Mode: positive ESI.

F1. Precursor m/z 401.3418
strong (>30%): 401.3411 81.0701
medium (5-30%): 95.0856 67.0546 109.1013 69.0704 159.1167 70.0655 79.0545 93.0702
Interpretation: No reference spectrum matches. Formula: undetermined. By mass alone: 159.1167 C12H15+, 109.1013 C8H13+, 95.0856 C7H11+, 93.0702 C7H9+, 81.0701 C6H9+, 79.0545 C6H7+, 70.0655 C4H8N+, 69.0704 C5H9+, 67.0546 C5H7+. Possible markers: 70.0655 (proline immonium). It comes off at 388 s.

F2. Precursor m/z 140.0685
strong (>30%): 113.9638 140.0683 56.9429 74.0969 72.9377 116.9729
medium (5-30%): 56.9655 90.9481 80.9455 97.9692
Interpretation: Likely inorganic or metal-containing ion. This scan alone may not settle the call. It comes off at 389 s.

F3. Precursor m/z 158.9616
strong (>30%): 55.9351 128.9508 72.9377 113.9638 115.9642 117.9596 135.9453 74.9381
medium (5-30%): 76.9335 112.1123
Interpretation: Likely inorganic or metal-containing ion. It comes off at 386 s.

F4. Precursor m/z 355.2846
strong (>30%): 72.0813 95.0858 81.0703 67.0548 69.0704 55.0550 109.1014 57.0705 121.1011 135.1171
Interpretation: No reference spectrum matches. Formula: undetermined. By mass alone: 135.1171 C10H15+, 121.1011 C9H13+, 109.1014 C8H13+, 95.0858 C7H11+, 81.0703 C6H9+, 72.0813 C4H10N+, 69.0704 C5H9+, 67.0548 C5H7+, 57.0705 C4H9+, 55.0550 C4H7+. It comes off at 390 s.

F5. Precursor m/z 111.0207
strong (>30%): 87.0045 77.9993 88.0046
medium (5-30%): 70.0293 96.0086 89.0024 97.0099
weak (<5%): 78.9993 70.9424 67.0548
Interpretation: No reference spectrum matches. Formula: undetermined. By mass alone: 96.0086 C4H2NO2+. It comes off at 388 s.

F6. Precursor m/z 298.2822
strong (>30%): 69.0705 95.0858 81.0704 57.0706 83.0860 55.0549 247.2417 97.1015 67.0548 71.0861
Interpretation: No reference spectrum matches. Formula: undetermined. By mass alone: 97.1015 C7H13+, 95.0858 C7H11+, 83.0860 C6H11+, 81.0704 C6H9+, 71.0861 C5H11+, 69.0705 C5H9+, 67.0548 C5H7+, 57.0706 C4H9+, 55.0549 C4H7+. It comes off at 386 s.

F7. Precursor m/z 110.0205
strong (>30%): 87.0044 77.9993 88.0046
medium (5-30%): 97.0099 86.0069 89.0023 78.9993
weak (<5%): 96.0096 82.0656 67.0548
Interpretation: Likely magnesium adduct ion: MgC2H4N3O+. It comes off at 387 s.

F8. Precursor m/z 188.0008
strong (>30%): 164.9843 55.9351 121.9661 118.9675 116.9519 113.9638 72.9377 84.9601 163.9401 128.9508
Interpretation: Likely inorganic or metal-containing ion. It comes off at 386 s.

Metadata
Species: Mus musculus
MS platform: Q Exactive Plus
Intestine segment position: A
Material: large intestine tissue
Treatment: none (uninfected)
Health: uninfected
Time: 10 days of treatment
Data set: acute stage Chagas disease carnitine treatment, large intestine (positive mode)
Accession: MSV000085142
